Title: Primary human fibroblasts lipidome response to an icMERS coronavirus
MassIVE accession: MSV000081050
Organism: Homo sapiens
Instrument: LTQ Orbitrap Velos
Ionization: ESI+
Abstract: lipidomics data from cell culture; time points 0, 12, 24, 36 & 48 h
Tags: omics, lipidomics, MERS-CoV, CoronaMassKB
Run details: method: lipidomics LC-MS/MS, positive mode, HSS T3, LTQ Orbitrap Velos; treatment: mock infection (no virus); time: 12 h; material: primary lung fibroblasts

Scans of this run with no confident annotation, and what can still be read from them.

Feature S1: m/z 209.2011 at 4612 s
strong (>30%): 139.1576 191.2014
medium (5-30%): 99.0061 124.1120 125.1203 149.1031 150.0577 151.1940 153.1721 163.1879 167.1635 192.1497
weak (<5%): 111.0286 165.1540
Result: Composition C13H25N2+; not identified further. This scan alone may not settle the call. Some main peaks are unassigned, so the spectrum may be mixed.

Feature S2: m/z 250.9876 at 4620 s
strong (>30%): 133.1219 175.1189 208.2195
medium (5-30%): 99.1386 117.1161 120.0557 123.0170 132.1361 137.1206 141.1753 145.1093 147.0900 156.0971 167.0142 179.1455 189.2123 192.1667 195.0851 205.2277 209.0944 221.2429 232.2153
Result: Likely inorganic or metal-containing ion. This scan alone may not settle the call. Estimated probability 0.78.

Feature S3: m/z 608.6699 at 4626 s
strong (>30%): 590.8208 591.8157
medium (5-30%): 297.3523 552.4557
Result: Likely inorganic or metal-containing ion. This scan alone may not settle the call. Estimated probability 0.78.
